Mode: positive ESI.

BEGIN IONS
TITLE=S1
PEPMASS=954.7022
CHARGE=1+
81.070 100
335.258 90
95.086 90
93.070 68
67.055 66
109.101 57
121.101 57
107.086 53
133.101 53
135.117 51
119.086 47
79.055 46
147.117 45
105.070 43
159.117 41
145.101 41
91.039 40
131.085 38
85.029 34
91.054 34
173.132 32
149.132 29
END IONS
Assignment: Small ions: 173.132 C13H17+, 159.117 C12H15+, 149.132 C11H17+, 147.117 C11H15+, 145.101 C11H13+, 135.117 C10H15+, 133.101 C10H13+, 131.085 C10H11+, 121.101 C9H13+, 119.086 C9H11+, 109.101 C8H13+, 107.086 C8H11+, 105.070 C8H9+, 95.086 C7H11+, 93.070 C7H9+, 91.054 C7H7+, 91.039 C3H7O3+, 85.029 C4H5O2+, 81.070 C6H9+, 79.055 C6H7+. Possible markers: 91.054 (benzyl or tropylium). Eluted at 3663 s.

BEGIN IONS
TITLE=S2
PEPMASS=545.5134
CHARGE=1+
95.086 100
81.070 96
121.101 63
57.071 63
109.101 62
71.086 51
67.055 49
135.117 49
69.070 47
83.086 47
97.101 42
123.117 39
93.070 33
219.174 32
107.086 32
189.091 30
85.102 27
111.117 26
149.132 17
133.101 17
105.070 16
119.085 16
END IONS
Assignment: Candidate ion formulas, none certain: C33H69O5+ 0.73. Top candidate: [M+H]+ of C33H68O5. Under C33H69O5+: main product ions: 219.174 C15H23O+, 149.132 C11H17+, 135.117 C10H15+, 133.101 C10H13+, 123.117 C9H15+, 121.101 C9H13+, 119.085 C9H11+, 111.117 C8H15+, 109.101 C8H13+, 107.086 C8H11+, 105.070 C8H9+, 97.101 C7H13+, 95.086 C7H11+, 93.070 C7H9+, 85.102 C6H13+, 83.086 C6H11+, 81.070 C6H9+, 71.086 C5H11+, 69.070 C5H9+, 67.055 C5H7+, 57.071 C4H9+. Eluted at 3637 s.

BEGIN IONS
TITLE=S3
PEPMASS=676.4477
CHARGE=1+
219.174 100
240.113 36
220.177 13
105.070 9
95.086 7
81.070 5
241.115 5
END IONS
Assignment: Small ions: 105.070 C8H9+, 95.086 C7H11+, 81.070 C6H9+. Eluted at 3659 s.

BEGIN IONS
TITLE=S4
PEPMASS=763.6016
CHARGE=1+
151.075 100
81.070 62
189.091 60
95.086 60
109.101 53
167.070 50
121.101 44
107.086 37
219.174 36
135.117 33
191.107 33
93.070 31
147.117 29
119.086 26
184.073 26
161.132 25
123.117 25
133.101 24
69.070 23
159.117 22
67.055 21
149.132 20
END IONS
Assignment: Small ions: 159.117 C12H15+, 147.117 C11H15+, 135.117 C10H15+, 123.117 C9H15+, 121.101 C9H13+, 119.086 C9H11+, 109.101 C8H13+, 107.086 C8H11+, 95.086 C7H11+, 93.070 C7H9+, 81.070 C6H9+, 69.070 C5H9+. Eluted at 3652 s.

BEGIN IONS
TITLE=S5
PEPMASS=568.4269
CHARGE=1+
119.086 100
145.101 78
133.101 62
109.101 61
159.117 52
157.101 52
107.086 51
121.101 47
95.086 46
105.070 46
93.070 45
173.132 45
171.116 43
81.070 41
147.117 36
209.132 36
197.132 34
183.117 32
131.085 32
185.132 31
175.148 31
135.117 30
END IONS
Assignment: Small ions: 159.117 C12H15+, 157.101 C12H13+, 147.117 C11H15+, 145.101 C11H13+, 135.117 C10H15+, 133.101 C10H13+, 131.085 C10H11+, 121.101 C9H13+, 119.086 C9H11+, 109.101 C8H13+, 107.086 C8H11+, 105.070 C8H9+, 95.086 C7H11+, 93.070 C7H9+, 81.070 C6H9+. Eluted at 3650 s.

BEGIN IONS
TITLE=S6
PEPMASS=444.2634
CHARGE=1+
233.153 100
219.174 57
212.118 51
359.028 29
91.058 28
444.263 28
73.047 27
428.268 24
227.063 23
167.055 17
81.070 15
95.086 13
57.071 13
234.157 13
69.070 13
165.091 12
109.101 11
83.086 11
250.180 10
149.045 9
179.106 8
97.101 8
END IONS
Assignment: Small ions: 149.045 C5H9O5+, 109.101 C8H13+, 97.101 C7H13+, 95.086 C7H11+, 83.086 C6H11+, 81.070 C6H9+. Eluted at 3658 s.

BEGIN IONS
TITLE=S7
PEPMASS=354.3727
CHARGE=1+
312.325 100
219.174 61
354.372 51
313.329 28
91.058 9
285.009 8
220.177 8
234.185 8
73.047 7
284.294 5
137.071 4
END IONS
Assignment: Best ion formula, uncertain: C23H48NO+. Eluted at 3638 s.

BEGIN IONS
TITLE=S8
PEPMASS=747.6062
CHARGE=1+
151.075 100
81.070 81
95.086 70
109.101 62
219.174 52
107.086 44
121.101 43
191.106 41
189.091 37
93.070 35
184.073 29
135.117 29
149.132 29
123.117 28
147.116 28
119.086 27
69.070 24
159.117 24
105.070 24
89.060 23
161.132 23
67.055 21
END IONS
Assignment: Small ions: 159.117 C12H15+, 149.132 C11H17+, 135.117 C10H15+, 123.117 C9H15+, 121.101 C9H13+, 119.086 C9H11+, 109.101 C8H13+, 107.086 C8H11+, 105.070 C8H9+, 95.086 C7H11+, 93.070 C7H9+, 89.060 C4H9O2+, 81.070 C6H9+, 69.070 C5H9+. Possible markers: 89.060 (polyethylene glycol unit). Eluted at 3658 s.

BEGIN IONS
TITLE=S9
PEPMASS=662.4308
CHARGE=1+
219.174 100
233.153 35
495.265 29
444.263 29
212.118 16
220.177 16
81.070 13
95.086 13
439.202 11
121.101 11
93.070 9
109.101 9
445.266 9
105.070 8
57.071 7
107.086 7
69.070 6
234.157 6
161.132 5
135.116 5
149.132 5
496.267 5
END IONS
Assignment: Small ions: 161.132 C12H17+, 121.101 C9H13+, 109.101 C8H13+, 107.086 C8H11+, 105.070 C8H9+, 95.086 C7H11+, 93.070 C7H9+, 81.070 C6H9+. Eluted at 3645 s.

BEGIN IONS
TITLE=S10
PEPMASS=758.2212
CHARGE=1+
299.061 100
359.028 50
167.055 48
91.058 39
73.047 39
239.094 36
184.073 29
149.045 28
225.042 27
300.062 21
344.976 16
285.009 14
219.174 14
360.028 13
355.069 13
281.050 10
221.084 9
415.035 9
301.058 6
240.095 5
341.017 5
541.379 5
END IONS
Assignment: Likely siloxane background ion. Eluted at 3635 s.

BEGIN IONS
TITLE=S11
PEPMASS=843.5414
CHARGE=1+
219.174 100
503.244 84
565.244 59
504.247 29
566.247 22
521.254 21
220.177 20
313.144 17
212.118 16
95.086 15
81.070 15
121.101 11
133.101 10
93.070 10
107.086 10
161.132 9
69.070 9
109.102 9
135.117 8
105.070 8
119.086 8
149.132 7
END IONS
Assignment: Small ions: 161.132 C12H17+, 135.117 C10H15+, 133.101 C10H13+, 121.101 C9H13+, 119.086 C9H11+, 109.102 C8H13+, 107.086 C8H11+, 105.070 C8H9+, 95.086 C7H11+, 93.070 C7H9+, 81.070 C6H9+, 69.070 C5H9+. Eluted at 3659 s.

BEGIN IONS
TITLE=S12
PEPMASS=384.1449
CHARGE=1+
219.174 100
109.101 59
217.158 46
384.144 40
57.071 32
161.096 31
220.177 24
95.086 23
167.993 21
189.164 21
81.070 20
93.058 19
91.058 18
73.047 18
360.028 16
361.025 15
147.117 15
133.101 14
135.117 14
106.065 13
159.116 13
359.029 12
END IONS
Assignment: Small ions: 161.096 C11H13O+, 147.117 C11H15+, 135.117 C10H15+, 133.101 C10H13+, 109.101 C8H13+, 106.065 C7H8N+, 95.086 C7H11+, 81.070 C6H9+. Eluted at 3654 s.

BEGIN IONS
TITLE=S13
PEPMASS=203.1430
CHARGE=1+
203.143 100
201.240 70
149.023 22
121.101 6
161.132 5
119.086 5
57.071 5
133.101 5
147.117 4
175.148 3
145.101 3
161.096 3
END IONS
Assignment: Best ion formula, uncertain: C14H19O+. Eluted at 3662 s.

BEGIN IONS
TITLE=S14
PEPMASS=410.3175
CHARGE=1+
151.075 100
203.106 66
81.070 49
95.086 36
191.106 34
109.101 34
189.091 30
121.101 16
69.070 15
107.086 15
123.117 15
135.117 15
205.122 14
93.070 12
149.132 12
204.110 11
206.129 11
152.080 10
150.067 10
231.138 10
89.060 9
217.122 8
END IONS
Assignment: Small ions: 149.132 C11H17+, 135.117 C10H15+, 123.117 C9H15+, 121.101 C9H13+, 109.101 C8H13+, 107.086 C8H11+, 95.086 C7H11+, 93.070 C7H9+, 89.060 C4H9O2+, 81.070 C6H9+, 69.070 C5H9+. Eluted at 3640 s.

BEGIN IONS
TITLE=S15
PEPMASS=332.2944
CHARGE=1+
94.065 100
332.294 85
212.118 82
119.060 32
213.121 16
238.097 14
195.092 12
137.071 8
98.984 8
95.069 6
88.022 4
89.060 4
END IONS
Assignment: Tentatively N-phenylhexadecanamide, CCCCCCCCCCCCCCCC(=O)Nc1ccccc1 or a related isomer (C22H37NO, [M+H]+). Eluted at 3662 s.

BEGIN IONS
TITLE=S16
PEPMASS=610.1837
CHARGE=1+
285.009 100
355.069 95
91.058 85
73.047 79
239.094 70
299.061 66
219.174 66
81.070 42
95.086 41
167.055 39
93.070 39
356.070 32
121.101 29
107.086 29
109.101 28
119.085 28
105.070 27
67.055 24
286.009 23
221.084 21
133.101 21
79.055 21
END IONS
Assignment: Likely siloxane background ion. This scan alone may not settle the call. Eluted at 3641 s.

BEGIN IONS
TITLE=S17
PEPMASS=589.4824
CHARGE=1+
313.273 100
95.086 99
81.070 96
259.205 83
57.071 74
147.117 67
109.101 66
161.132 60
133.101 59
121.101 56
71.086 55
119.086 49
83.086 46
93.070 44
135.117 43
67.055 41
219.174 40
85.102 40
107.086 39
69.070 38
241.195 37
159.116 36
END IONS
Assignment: Small ions: 161.132 C12H17+, 147.117 C11H15+, 135.117 C10H15+, 133.101 C10H13+, 121.101 C9H13+, 119.086 C9H11+, 109.101 C8H13+, 107.086 C8H11+, 95.086 C7H11+, 93.070 C7H9+, 85.102 C6H13+, 83.086 C6H11+, 81.070 C6H9+, 71.086 C5H11+, 69.070 C5H9+, 67.055 C5H7+. Eluted at 3643 s.

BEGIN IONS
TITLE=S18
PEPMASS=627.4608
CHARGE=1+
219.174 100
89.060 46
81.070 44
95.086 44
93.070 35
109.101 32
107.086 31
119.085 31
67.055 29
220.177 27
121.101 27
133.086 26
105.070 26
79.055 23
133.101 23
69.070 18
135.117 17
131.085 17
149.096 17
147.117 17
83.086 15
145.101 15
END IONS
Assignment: Small ions: 147.117 C11H15+, 145.101 C11H13+, 135.117 C10H15+, 133.101 C10H13+, 133.086 C6H13O3+, 131.085 C10H11+, 121.101 C9H13+, 119.085 C9H11+, 109.101 C8H13+, 107.086 C8H11+, 105.070 C8H9+, 95.086 C7H11+, 93.070 C7H9+, 89.060 C4H9O2+, 83.086 C6H11+, 81.070 C6H9+, 79.055 C6H7+. Possible markers: 133.086 (polyethylene glycol unit), 89.060 (polyethylene glycol unit). Eluted at 3643 s.

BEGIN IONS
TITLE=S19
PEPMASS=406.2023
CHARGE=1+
212.118 100 C13H14N3+ loss of C13H10N2
97.101 18 C7H13+
213.121 14
57.071 14 C4H9+
69.070 14 C5H9+
83.086 13 C6H11+
71.086 11 C5H11+
111.117 9 C8H15+
195.091 8 C13H11N2+
313.144 8
85.102 7 C6H13+
94.065 6 C6H8N+
406.203 5 C26H24N5+ (precursor)
119.060 5 C7H7N2+
55.055 4 C4H7+
END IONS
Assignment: Best ion formula, uncertain: C26H24N5+. Eluted at 3661 s.

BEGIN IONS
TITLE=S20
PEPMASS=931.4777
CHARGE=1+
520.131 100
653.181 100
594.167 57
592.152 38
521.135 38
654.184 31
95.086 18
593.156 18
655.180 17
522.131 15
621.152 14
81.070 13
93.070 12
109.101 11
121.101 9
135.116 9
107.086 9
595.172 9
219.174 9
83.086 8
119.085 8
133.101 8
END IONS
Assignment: Small ions: 121.101 C9H13+, 119.085 C9H11+, 109.101 C8H13+, 107.086 C8H11+, 95.086 C7H11+, 93.070 C7H9+, 83.086 C6H11+, 81.070 C6H9+. Eluted at 3648 s.

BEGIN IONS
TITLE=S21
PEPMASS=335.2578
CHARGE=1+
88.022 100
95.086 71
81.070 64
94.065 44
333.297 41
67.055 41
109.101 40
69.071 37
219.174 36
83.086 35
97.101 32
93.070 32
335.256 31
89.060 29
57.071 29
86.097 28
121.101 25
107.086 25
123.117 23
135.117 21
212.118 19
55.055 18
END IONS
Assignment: Small ions: 135.117 C10H15+, 123.117 C9H15+, 121.101 C9H13+, 109.101 C8H13+, 107.086 C8H11+, 97.101 C7H13+, 95.086 C7H11+, 94.065 C6H8N+, 93.070 C7H9+, 89.060 C4H9O2+, 86.097 C5H12N+, 83.086 C6H11+, 81.070 C6H9+. Possible markers: 89.060 (polyethylene glycol unit), 86.097 (leucine or isoleucine immonium). Eluted at 3659 s.

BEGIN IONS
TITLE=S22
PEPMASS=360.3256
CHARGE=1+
360.325 100 C24H42NO+ (precursor)
94.065 86 C6H8N+
212.118 15
95.086 7 C7H11+
95.069 6
81.070 5 C6H9+
57.071 5 C4H9+
109.101 5 C8H13+
69.070 5 C5H9+
167.994 4
121.101 4 C9H13+
83.086 4 C6H11+
219.174 4 C15H23O+ loss of C9H19N
97.101 4 C7H13+
93.070 4 C7H9+
67.055 4 C5H7+
END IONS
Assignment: Ion C24H42NO+, likely [M+H]+ of C24H41NO; structure open. Eluted at 3646 s.
Chance of each structure for C24H41NO [M+H]+: N-phenyloctadecanamide, CCCCCCCCCCCCCCCCCC(=O)Nc1ccccc1: 17% | something else: 83%

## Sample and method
Species: Nelumbo nucifera
Mass spectrometer: Q Exactive
Study design: Lotus leaf (Nelumbinis Folium) was analysed by LC-MS/MS for a GNPS molecular networking workshop.
This injection: material: leaf; method: Q Exactive
Project: Workshop molecular network
